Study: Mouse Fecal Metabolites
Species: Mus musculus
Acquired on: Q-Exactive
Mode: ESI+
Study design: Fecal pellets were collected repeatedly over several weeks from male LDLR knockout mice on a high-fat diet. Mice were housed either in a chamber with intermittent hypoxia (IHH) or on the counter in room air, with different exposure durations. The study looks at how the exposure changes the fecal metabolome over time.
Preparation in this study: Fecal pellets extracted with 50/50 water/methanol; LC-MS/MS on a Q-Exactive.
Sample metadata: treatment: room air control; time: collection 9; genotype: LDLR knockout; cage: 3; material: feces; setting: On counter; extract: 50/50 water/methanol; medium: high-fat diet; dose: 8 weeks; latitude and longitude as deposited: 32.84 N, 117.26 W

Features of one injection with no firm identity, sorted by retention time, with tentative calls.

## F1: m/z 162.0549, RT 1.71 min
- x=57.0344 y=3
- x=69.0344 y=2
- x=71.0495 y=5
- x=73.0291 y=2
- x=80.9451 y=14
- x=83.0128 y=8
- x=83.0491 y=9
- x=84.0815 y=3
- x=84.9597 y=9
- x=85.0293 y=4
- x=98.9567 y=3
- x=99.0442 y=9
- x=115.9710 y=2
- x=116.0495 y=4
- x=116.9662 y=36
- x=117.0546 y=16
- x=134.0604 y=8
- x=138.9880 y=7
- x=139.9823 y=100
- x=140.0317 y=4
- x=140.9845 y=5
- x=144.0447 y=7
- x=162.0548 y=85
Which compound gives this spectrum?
The ion is C9H8NO2+. Some main peaks are unassigned, so the spectrum may be mixed.

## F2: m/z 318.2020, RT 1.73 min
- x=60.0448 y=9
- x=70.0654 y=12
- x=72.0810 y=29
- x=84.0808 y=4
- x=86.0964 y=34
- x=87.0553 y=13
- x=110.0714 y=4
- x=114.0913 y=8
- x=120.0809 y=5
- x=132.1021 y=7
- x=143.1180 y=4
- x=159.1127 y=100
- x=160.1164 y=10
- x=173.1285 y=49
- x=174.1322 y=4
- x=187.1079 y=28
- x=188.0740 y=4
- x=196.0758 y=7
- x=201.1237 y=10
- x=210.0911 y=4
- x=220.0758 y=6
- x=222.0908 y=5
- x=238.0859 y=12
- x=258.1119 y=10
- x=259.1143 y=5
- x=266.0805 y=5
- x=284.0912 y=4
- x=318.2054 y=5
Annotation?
[M+H]+ of C14H27N3O5; a weak lead is Ser-Val-Leu, CC(C)CC(NC(=O)C(NC(=O)C(N)CO)C(C)C)C(=O)O or something close to it.
Ranked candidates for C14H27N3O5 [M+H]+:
  20% Ser-Val-Ile, CCC(C)C(NC(=O)C(NC(=O)C(N)CO)C(C)C)C(=O)O
  15% Ser-Val-Leu, CC(C)CC(NC(=O)C(NC(=O)C(N)CO)C(C)C)C(=O)O
  7% Ser-Leu-Val, CC(C)CC(NC(=O)C(N)CO)C(=O)NC(C(=O)O)C(C)C
  58% other
Fragment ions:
  60.0448 C2H6NO+
  70.0654 C4H8N+
  72.0810 C4H10N+
  86.0964 C5H12N+
  87.0553 C3H7N2O+
  114.0913 C6H12NO+
  120.0809 C8H10N+
  132.1021 C6H14NO2+
  143.1180 C7H15N2O+
  159.1127 C7H15N2O2+
  173.1285 C8H17N2O2+
  187.1079 C8H15N2O3+
  201.1237 C9H17N2O3+
  318.2054 precursor

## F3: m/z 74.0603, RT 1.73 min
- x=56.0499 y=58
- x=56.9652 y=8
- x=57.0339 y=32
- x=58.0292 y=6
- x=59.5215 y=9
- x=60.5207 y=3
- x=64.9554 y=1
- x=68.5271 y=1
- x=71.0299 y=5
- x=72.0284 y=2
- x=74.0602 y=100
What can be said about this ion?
C3H8NO+; most likely C3H7NO as [M+H]+. No structure assigned.
Ranked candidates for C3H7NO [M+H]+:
  27% Aminoacetone, CC(=O)CN
  4% Propanamide, CCC(N)=O
  3% 3-Aminopropanal, NCCC=O
  66% other
Fragment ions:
  56.0499 C3H6N+ (loss of H2O)
  57.0339 C3H5O+ (loss of NH3)
  58.0292 C2H4NO+ (loss of CH4)
  74.0602 precursor

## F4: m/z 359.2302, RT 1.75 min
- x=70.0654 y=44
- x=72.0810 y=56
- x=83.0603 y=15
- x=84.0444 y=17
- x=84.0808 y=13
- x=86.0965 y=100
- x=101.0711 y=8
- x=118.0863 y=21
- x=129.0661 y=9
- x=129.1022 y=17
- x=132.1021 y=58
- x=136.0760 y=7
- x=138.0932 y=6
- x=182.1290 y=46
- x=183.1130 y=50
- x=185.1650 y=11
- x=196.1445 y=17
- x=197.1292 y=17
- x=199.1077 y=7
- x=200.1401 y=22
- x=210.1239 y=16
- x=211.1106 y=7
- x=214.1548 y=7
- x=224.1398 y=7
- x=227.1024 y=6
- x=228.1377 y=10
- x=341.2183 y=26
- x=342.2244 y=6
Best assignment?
[M+H]+ of C16H30N4O5; a weak lead is Gln-Val-Leu, CC(C)CC(NC(=O)C(NC(=O)C(N)CCC(N)=O)C(C)C)C(=O)O or something close to it.
Ranked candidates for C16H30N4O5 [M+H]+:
  33% Gln-Val-Leu, CC(C)CC(NC(=O)C(NC(=O)C(N)CCC(N)=O)C(C)C)C(=O)O
  12% Gln-Val-Ile, CCC(C)C(NC(=O)C(NC(=O)C(N)CCC(N)=O)C(C)C)C(=O)O
  55% other
Fragment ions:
  70.0654 C4H8N+
  72.0810 C4H10N+
  83.0603 C4H7N2+
  84.0444 C4H6NO+
  84.0808 C5H10N+
  86.0965 C5H12N+
  101.0711 C4H9N2O+
  118.0863 C5H12NO2+
  129.0661 C5H9N2O2+
  129.1022 C6H13N2O+
  132.1021 C6H14NO2+
  136.0760 C8H10NO+
  182.1290 C9H16N3O+
  183.1130 C9H15N2O2+
  185.1650 C10H21N2O+
  196.1445 C10H18N3O+
  197.1292 C10H17N2O2+
  199.1077 C9H15N2O3+
  200.1401 C9H18N3O2+
  210.1239 C10H16N3O2+
  214.1548 C10H20N3O2+
  224.1398 C11H18N3O2+
  227.1024 C10H15N2O4+
  228.1377 C15H18NO+
  341.2183 C16H29N4O4+ (loss of H2O)

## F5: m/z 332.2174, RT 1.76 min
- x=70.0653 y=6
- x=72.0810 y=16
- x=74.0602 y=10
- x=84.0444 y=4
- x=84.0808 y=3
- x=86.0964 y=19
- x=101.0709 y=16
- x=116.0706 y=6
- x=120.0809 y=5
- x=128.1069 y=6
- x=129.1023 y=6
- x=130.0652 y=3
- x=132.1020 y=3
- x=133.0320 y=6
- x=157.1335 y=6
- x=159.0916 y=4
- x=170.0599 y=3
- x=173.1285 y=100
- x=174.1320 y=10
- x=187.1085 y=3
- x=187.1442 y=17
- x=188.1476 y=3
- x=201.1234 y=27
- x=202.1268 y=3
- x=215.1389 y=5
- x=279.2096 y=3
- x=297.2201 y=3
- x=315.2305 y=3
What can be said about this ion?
C15H30N3O5+; most likely C15H29N3O5 as [M+H]+. No structure assigned.
Ranked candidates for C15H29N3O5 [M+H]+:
  20% Thr-Val-Leu, CC(C)CC(NC(=O)C(NC(=O)C(N)C(C)O)C(C)C)C(=O)O
  14% Thr-Val-Ile, CCC(C)C(NC(=O)C(NC(=O)C(N)C(C)O)C(C)C)C(=O)O
  66% other
Fragment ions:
  70.0653 C4H8N+
  72.0810 C4H10N+
  74.0602 C3H8NO+
  86.0964 C5H12N+
  101.0709 C4H9N2O+
  116.0706 C5H10NO2+
  120.0809 C8H10N+
  128.1069 C7H14NO+
  129.1023 C6H13N2O+
  157.1335 C8H17N2O+
  173.1285 C8H17N2O2+
  187.1442 C9H19N2O2+
  201.1234 C9H17N2O3+
  215.1389 C10H19N2O3+

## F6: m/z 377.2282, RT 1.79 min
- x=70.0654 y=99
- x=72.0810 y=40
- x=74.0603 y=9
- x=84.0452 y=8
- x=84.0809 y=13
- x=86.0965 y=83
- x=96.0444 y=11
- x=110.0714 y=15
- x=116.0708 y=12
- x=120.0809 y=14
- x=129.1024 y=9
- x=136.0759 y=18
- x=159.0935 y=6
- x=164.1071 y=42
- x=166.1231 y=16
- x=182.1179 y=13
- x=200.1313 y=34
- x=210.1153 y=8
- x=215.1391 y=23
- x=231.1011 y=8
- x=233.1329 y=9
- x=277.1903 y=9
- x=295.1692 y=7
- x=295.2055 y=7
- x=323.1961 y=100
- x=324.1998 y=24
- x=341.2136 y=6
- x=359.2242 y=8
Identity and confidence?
C17H33N2O7+; most likely C17H32N2O7 as [M+H]+. No structure assigned.
Fragment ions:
  70.0654 C4H8N+
  72.0810 C4H10N+
  74.0603 C3H8NO+
  84.0452 C4H6NO+
  84.0809 C5H10N+
  86.0965 C5H12N+
  96.0444 C5H6NO+
  116.0708 C5H10NO2+
  120.0809 C8H10N+
  129.1024 C6H13N2O+
  136.0759 C8H10NO+
  164.1071 C10H14NO+
  166.1231 C10H16NO+
  182.1179 C10H16NO2+
  200.1313 C13H16N2+•
  215.1391 C10H19N2O3+
  231.1011 C14H15O3+
  277.1903 C16H25N2O2+
  323.1961 C17H27N2O4+ (loss of 3 H2O)

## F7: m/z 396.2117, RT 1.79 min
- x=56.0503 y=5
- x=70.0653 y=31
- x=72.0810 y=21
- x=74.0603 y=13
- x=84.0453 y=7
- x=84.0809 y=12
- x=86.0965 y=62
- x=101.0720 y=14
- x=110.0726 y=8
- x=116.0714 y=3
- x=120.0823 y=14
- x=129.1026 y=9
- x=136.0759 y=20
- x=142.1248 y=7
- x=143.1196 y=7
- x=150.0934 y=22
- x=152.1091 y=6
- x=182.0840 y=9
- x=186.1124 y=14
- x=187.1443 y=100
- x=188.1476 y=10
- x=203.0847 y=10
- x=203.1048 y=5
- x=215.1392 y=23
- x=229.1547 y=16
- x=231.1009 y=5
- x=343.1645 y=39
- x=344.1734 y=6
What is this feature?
C19H30N3O6+; most likely C19H29N3O6 as [M+H]+. No structure assigned. Likely class: Polypeptides.
Ranked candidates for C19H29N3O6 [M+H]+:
  8% Leu-Thr-Tyr, CC(C)CC(N)C(=O)NC(C(=O)NC(Cc1ccc(O)cc1)C(=O)O)C(C)O
  3% Thr-Leu-Tyr, CC(C)CC(NC(=O)C(N)C(C)O)C(=O)NC(Cc1ccc(O)cc1)C(=O)O
  89% other
Fragment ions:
  56.0503 C3H6N+
  70.0653 C4H8N+
  72.0810 C4H10N+
  74.0603 C3H8NO+
  84.0453 C4H6NO+
  84.0809 C5H10N+
  86.0965 C5H12N+
  101.0720 C4H9N2O+
  129.1026 C6H13N2O+
  136.0759 C8H10NO+
  186.1124 C9H16NO3+
  187.1443 C9H19N2O2+
  203.0847 C16H11+
  215.1392 C10H19N2O3+
  229.1547 C11H21N2O3+
  231.1009 C14H15O3+
  343.1645 C19H23N2O4+ (loss of 2 H2O + NH3)

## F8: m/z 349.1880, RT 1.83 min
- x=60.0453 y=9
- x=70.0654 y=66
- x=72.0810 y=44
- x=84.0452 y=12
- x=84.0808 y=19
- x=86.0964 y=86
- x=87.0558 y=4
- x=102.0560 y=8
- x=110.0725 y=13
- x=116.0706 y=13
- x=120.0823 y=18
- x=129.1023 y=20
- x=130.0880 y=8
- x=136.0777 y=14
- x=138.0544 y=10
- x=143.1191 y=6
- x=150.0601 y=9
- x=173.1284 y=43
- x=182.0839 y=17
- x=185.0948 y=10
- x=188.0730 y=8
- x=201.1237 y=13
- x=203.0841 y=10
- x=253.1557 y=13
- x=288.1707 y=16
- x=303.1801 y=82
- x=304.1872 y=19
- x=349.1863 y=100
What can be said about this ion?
Tentative composition C17H25N4O4+. This ion alone may not settle the call.
Fragment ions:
  60.0453 C2H6NO+
  70.0654 C4H8N+
  72.0810 C4H10N+
  84.0452 C4H6NO+
  84.0808 C5H10N+
  86.0964 C5H12N+
  87.0558 C3H7N2O+
  102.0560 C4H8NO2+
  116.0706 C5H10NO2+
  129.1023 C6H13N2O+
  138.0544 C7H8NO2+
  173.1284 C8H17N2O2+
  182.0839 C12H10N2+•
  185.0948 C11H11N3+•
  201.1237 C9H17N2O3+
  253.1557 C13H21N2O3+ (loss of C4H4N2O)
  288.1707 C16H22N3O2+ (loss of CH3NO2)
  303.1801 C16H23N4O2+ (loss of CH2O2)
  349.1863 precursor

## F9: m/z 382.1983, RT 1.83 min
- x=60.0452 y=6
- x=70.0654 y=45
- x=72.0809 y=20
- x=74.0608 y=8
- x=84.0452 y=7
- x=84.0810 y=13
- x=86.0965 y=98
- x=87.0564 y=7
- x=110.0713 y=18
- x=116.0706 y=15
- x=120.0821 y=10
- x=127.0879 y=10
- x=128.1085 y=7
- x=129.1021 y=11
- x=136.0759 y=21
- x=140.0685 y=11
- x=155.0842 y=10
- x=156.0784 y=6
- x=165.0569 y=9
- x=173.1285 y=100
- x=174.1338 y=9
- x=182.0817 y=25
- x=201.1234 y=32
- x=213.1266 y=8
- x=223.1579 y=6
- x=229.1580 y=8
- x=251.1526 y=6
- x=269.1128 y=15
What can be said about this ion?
[M+H]+ of C18H27N3O6; a weak lead is Tyr-Thr-Val, CC(C)C(NC(=O)C(NC(=O)C(N)Cc1ccc(O)cc1)C(C)O)C(=O)O or something close to it. This scan alone may not settle the call.
Ranked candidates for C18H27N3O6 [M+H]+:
  33% Tyr-Thr-Val, CC(C)C(NC(=O)C(NC(=O)C(N)Cc1ccc(O)cc1)C(C)O)C(=O)O
  67% other
Fragment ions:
  60.0452 C2H6NO+
  70.0654 C4H8N+
  72.0809 C4H10N+
  74.0608 C3H8NO+
  84.0452 C4H6NO+
  84.0810 C5H10N+
  86.0965 C5H12N+
  87.0564 C3H7N2O+
  110.0713 C5H8N3+
  116.0706 C5H10NO2+
  129.1021 C6H13N2O+
  136.0759 C8H10NO+
  173.1285 C8H17N2O2+
  182.0817 C9H12NO3+
  201.1234 C9H17N2O3+
  213.1266 C15H17O+
  229.1580 C16H21O+
  269.1128 C12H17N2O5+

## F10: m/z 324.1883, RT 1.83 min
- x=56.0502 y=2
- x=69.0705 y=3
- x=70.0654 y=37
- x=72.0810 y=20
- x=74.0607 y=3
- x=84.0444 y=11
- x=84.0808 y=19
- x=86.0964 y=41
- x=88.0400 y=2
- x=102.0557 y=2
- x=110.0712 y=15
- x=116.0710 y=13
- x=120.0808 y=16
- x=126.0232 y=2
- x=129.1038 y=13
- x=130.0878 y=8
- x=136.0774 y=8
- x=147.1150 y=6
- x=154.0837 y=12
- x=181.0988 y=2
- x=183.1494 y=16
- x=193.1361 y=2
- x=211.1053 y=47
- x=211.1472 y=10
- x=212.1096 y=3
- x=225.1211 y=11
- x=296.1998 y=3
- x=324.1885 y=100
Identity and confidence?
C14H27N3NaO4+; most likely C14H27N3O4 as [M+Na]+. No structure assigned.
Fragment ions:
  56.0502 C3H6N+
  69.0705 C5H9+
  70.0654 C4H8N+
  72.0810 C4H10N+
  74.0607 C3H8NO+
  84.0444 C4H6NO+
  84.0808 C5H10N+
  86.0964 C5H12N+
  88.0400 C3H6NO2+
  102.0557 C4H8NO2+
  110.0712 C5H8N3+
  116.0710 C5H10NO2+
  120.0808 C8H10N+
  154.0837 C6H13NNaO2+
  183.1494 C10H19N2O+
  211.1053 C8H16N2NaO3+
  225.1211 C9H18N2NaO3+ (loss of C5H9NO)
  324.1885 precursor

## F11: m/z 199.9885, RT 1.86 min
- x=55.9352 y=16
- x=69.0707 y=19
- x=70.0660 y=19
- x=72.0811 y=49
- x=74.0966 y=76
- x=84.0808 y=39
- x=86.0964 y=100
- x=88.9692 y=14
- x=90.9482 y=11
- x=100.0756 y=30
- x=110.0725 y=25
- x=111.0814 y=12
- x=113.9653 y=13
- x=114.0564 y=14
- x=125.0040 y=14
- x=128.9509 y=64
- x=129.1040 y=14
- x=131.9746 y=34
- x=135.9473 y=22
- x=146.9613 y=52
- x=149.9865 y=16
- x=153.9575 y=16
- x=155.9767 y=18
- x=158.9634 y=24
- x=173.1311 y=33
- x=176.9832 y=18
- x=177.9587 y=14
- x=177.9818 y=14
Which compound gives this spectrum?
Probably not a sample metabolite as such: iron adduct ion, FeC5H8N2O3+.

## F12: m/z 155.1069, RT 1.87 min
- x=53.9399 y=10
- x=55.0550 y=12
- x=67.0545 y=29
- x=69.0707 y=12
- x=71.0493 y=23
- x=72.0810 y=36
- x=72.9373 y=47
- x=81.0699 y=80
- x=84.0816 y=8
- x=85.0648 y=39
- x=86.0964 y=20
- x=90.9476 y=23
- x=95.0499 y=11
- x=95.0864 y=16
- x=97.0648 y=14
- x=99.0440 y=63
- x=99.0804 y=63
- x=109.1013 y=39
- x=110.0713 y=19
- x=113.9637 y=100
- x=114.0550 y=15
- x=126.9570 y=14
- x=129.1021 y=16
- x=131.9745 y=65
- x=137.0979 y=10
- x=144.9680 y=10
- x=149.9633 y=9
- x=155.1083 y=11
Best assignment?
Losses from the precursor: CH2O2 to 109.1013, C4H8 to 99.0440, C2H4O2 to 95.0864. By mass alone: 109.1013 C8H13+, 95.0864 C7H11+, 95.0499 C6H7O+, 86.0964 C5H12N+, 84.0816 C5H10N+, 81.0699 C6H9+, 69.0707 C5H9+, 67.0545 C5H7+, 55.0550 C4H7+. Commonly read as 86.0964 (leucine or isoleucine immonium), though other structures fit.

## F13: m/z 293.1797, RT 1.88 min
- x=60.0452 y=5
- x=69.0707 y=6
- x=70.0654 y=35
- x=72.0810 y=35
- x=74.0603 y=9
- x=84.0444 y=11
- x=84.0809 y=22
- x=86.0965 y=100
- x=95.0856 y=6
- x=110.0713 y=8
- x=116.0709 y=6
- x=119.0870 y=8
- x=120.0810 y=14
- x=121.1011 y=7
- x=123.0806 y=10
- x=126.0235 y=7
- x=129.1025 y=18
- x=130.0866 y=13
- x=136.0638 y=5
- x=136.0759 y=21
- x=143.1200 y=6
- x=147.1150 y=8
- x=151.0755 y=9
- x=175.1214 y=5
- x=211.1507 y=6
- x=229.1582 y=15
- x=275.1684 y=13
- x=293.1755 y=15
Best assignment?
Losses from the precursor: H2O to 275.1684. By mass alone: 121.1011 C9H13+, 120.0810 C8H10N+, 95.0856 C7H11+, 86.0965 C5H12N+, 84.0809 C5H10N+, 84.0444 C4H6NO+, 74.0603 C3H8NO+, 72.0810 C4H10N+, 70.0654 C4H8N+, 69.0707 C5H9+, 60.0452 C2H6NO+. Commonly read as 86.0965 (leucine or isoleucine immonium), 84.0809 (lysine or pipecolate immonium), 70.0654 (proline immonium), though other structures fit. Ranked ion formulas (unconfirmed): C11H25N4O5+ (80% of fragment height).

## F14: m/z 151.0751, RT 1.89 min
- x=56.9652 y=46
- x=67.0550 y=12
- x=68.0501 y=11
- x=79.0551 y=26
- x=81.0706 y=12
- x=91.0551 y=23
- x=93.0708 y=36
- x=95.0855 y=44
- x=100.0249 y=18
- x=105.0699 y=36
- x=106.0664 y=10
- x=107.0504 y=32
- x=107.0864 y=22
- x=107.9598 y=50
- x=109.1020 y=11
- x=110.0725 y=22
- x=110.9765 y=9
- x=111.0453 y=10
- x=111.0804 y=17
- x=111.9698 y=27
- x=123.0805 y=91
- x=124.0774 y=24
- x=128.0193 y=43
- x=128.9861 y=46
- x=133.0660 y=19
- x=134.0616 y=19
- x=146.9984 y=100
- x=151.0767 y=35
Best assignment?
The ion is C9H11O2+.

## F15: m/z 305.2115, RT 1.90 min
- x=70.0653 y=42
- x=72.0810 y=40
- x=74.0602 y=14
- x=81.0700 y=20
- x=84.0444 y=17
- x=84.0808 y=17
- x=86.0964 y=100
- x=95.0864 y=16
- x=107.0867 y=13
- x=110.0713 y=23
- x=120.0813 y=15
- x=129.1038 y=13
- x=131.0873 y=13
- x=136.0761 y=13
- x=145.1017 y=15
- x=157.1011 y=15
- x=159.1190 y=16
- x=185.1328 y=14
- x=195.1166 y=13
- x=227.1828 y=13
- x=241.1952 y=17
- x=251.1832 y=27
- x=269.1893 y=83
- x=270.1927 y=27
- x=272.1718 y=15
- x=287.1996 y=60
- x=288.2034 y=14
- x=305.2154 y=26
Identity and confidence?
Losses from the precursor: 2 H2O to 269.1893, CH2O2 + H2O to 241.1952. By mass alone: 157.1011 C12H13+, 145.1017 C11H13+, 95.0864 C7H11+, 86.0964 C5H12N+, 84.0808 C5H10N+, 84.0444 C4H6NO+, 81.0700 C6H9+, 74.0602 C3H8NO+, 72.0810 C4H10N+, 70.0653 C4H8N+. Commonly read as 86.0964 (leucine or isoleucine immonium), 84.0808 (lysine or pipecolate immonium), 84.0444 (glutamate or glutamine fragment), though other structures fit.
